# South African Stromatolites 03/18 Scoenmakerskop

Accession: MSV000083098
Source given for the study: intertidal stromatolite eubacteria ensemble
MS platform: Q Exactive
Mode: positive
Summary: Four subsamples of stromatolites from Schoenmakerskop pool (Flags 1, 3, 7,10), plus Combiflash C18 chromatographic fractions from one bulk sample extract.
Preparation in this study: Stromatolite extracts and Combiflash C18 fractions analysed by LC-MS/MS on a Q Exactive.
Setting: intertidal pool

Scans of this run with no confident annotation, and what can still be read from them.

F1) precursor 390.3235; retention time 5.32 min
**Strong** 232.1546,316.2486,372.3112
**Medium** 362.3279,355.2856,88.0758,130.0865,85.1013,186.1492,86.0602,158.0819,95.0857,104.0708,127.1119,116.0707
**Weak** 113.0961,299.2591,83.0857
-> Likely formula C21H43NO5 ([M+H]+, ion C21H44NO5+).
Assigned peaks: 372.3112: C21H42NO4+ (loss of H2O); 362.3279: C20H44NO4+ (loss of CO); 355.2856: C21H39O4+ (loss of H2O + NH3); 316.2486: C17H34NO4+ (loss of C4H10O); 299.2591: C18H35O3+ (loss of C3H9NO2); 232.1546: C11H22NO4+; 186.1492: C10H20NO2+; 158.0819: C7H12NO3+; 130.0865: C6H12NO2+; 127.1119: C8H15O+; 116.0707: C5H10NO2+; 113.0961: C7H13O+; 104.0708: C4H10NO2+; 95.0857: C7H11+; 88.0758: C4H10NO+; 86.0602: C4H8NO+; 85.1013: C6H13+; 83.0857: C6H11+

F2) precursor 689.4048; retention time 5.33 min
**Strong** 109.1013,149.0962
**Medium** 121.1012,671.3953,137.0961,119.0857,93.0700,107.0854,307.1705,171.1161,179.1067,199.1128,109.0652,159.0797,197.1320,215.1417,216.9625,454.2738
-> Likely formula C42H56O8 ([M+H]+, ion C42H57O8+).
Assigned peaks: 671.3953: C42H55O7+ (loss of H2O); 307.1705: C21H23O2+; 199.1128: C14H15O+; 197.1320: C15H17+; 179.1067: C11H15O2+; 171.1161: C13H15+; 159.0797: C11H11O+; 149.0962: C10H13O+; 137.0961: C9H13O+; 121.1012: C9H13+; 119.0857: C9H11+; 109.1013: C8H13+; 109.0652: C7H9O+; 107.0854: C8H11+; 93.0700: C7H9+

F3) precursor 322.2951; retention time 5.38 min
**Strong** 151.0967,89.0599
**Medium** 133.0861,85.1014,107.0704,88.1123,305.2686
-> Tentatively 2-[2-(2-undecoxyethoxy)ethoxy]ethanol, CCCCCCCCCCCOCCOCCOCCO or a related isomer (C17H36O4, [M+NH4]+). Class: Organooxygen compounds.
Assigned peaks: 305.2686: C17H37O4+ (loss of NH3); 151.0967: C6H15O4+; 107.0704: C4H11O3+; 85.1014: C6H13+
Candidates for C17H36O4 [M+NH4]+, with the chance of each: 2-[2-(2-undecoxyethoxy)ethoxy]ethanol, CCCCCCCCCCCOCCOCCOCCO: 69%; 2-[2-[2-(9-methyldecoxy)ethoxy]ethoxy]ethanol, CC(C)CCCCCCCCOCCOCCOCCO: 7%; none of these: 24%

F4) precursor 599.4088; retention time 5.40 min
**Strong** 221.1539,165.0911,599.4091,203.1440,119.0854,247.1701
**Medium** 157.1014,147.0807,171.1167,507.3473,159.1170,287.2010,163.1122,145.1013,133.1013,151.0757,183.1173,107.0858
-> Tentative composition C40H55O4+.
Assigned peaks: 599.4091: C40H55O4+ (precursor); 507.3473: C33H47O4+ (loss of C7H8); 287.2010: C19H27O2+; 247.1701: C16H23O2+; 221.1539: C14H21O2+; 203.1440: C14H19O+; 183.1173: C14H15+; 171.1167: C13H15+; 165.0911: C10H13O2+; 163.1122: C11H15O+; 159.1170: C12H15+; 157.1014: C12H13+; 151.0757: C9H11O2+; 147.0807: C10H11O+; 145.1013: C11H13+; 133.1013: C10H13+; 119.0854: C9H11+; 107.0858: C8H11+

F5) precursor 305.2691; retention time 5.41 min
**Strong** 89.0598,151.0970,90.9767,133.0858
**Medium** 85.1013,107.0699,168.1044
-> Tentatively 2-[2-(2-undecoxyethoxy)ethoxy]ethanol, CCCCCCCCCCCOCCOCCOCCO or a related isomer (C17H36O4, [M+H]+).
Assigned peaks: 151.0970: C6H15O4+; 107.0699: C4H11O3+; 85.1013: C6H13+
Candidates for C17H36O4 [M+H]+, with the chance of each: 2-[2-(2-undecoxyethoxy)ethoxy]ethanol, CCCCCCCCCCCOCCOCCOCCO: 63%; 2-[2-[2-(8-methyldecoxy)ethoxy]ethoxy]ethanol, CCC(C)CCCCCCCOCCOCCOCCO: 4%; 2-[2-[2-(2-methyldecoxy)ethoxy]ethoxy]ethanol, CCCCCCCCC(C)COCCOCCOCCO: 3%; none of these: 30%

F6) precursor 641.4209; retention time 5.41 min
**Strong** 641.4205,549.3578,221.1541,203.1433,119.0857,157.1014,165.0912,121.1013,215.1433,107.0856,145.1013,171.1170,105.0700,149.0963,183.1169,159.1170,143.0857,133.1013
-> Composition C42H57O5+; not identified further.
Assigned peaks: 641.4205: C42H57O5+ (precursor); 549.3578: C35H49O5+ (loss of C7H8); 221.1541: C14H21O2+; 215.1433: C15H19O+; 203.1433: C14H19O+; 183.1169: C14H15+; 171.1170: C13H15+; 165.0912: C10H13O2+; 159.1170: C12H15+; 157.1014: C12H13+; 149.0963: C10H13O+; 145.1013: C11H13+; 143.0857: C11H11+; 133.1013: C10H13+; 121.1013: C9H13+; 119.0857: C9H11+; 107.0856: C8H11+; 105.0700: C8H9+
Candidates for C42H58O6 [M+H-H2O]+, with the chance of each: Fucoxanthin, CC(=O)OC1CC(C)(C)C(=C=CC(C)=CC=CC(C)=CC=CC=C(C)C=CC=C(C)C(=O)CC23OC2(C)CC(O)CC3(C)C)C(C)(O)C1: 23%; none of these: 77%

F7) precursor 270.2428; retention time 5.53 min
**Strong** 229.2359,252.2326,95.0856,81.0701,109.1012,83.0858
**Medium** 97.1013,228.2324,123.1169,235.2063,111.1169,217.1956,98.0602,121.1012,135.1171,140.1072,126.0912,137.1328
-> Composition C16H32NO2+; not identified further.
Assigned peaks: 252.2326: C16H30NO+ (loss of H2O); 235.2063: C16H27O+ (loss of H2O + NH3); 228.2324: C14H30NO+ (loss of C2H2O); 217.1956: C16H25+ (loss of 2 H2O + NH3); 140.1072: C8H14NO+; 137.1328: C10H17+; 135.1171: C10H15+; 126.0912: C7H12NO+; 123.1169: C9H15+; 121.1012: C9H13+; 111.1169: C8H15+; 109.1012: C8H13+; 98.0602: C5H8NO+; 97.1013: C7H13+; 95.0856: C7H11+; 83.0858: C6H11+; 81.0701: C6H9+

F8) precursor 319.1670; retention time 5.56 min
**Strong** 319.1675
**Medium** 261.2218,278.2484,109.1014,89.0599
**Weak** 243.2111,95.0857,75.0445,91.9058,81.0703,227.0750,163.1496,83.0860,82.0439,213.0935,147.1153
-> Tentative composition C20H24NaO2+. Another ion of the same compound would help confirm this.

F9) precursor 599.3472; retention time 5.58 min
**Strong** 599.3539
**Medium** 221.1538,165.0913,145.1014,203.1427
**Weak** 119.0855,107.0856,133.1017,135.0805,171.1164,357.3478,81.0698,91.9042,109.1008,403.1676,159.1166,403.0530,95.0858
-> By mass alone: 165.0913 C10H13O2+, 159.1166 C12H15+, 145.1014 C11H13+, 135.0805 C9H11O+, 133.1017 C10H13+, 119.0855 C9H11+, 109.1008 C8H13+, 107.0856 C8H11+, 95.0858 C7H11+, 81.0698 C6H9+.

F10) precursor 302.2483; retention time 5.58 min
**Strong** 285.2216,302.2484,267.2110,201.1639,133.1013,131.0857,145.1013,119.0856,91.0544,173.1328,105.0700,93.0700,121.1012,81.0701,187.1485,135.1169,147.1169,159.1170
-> Likely the lipid FA 20:5 amide (C20H31NO, [M+H]+).
Assigned peaks: 302.2484: C20H32NO+ (precursor); 285.2216: C20H29O+ (loss of NH3); 267.2110: C20H27+ (loss of H2O + NH3); 201.1639: C15H21+; 187.1485: C14H19+; 173.1328: C13H17+; 159.1170: C12H15+; 147.1169: C11H15+; 145.1013: C11H13+; 135.1169: C10H15+; 133.1013: C10H13+; 131.0857: C10H11+; 121.1012: C9H13+; 119.0856: C9H11+; 105.0700: C8H9+; 93.0700: C7H9+; 91.0544: C7H7+; 81.0701: C6H9+

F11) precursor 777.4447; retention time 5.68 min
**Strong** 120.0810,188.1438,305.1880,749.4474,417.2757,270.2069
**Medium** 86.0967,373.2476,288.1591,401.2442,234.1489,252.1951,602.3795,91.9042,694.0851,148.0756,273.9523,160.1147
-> By mass alone: 120.0810 C8H10N+, 86.0967 C5H12N+.

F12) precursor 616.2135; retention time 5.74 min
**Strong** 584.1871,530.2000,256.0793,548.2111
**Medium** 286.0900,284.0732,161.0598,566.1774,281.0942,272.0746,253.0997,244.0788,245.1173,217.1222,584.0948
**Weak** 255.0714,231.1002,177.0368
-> Mass differences fit CH4O to 584.1871. Candidate ion formulas, none certain: C25H40NNaO13P+ (score 0.08, explains 97%).

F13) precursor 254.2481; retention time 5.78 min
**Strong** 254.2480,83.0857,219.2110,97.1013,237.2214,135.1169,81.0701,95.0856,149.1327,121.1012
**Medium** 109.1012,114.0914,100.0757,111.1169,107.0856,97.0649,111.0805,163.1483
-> Likely formula C16H31NO ([M+H]+, ion C16H32NO+).
Assigned peaks: 254.2480: C16H32NO+ (precursor); 237.2214: C16H29O+ (loss of NH3); 219.2110: C16H27+ (loss of H2O + NH3); 135.1169: C10H15+; 121.1012: C9H13+; 114.0914: C6H12NO+; 111.1169: C8H15+; 111.0805: C7H11O+; 109.1012: C8H13+; 107.0856: C8H11+; 100.0757: C5H10NO+; 97.1013: C7H13+; 97.0649: C6H9O+; 95.0856: C7H11+; 83.0857: C6H11+; 81.0701: C6H9+

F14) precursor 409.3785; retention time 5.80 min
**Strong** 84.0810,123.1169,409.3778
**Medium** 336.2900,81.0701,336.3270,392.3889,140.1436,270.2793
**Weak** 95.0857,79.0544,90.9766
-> Candidate ion formulas, none certain: C25H49N2O2+ (score 0.82, explains 84%). Under C25H49N2O2+: peaks explained: 336.3270 C22H42NO+, 336.2900 C21H38NO2+, 270.2793 C17H36NO+, 140.1436 C9H18N+, 123.1169 C9H15+, 84.0810 C5H10N+, 81.0701 C6H9+.

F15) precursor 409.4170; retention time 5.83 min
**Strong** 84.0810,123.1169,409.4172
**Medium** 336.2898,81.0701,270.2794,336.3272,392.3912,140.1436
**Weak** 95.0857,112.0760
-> Candidate ion formulas, none certain: C26H53N2O+ (score 0.77, explains 73%). If right, neutral C26H52N2O, [M+H]+. Under C26H53N2O+: assigned ions: 336.3272 C22H42NO+, 270.2794 C17H36NO+, 140.1436 C9H18N+, 123.1169 C9H15+, 84.0810 C5H10N+, 81.0701 C6H9+. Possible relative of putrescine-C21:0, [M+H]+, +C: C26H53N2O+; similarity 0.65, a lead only.
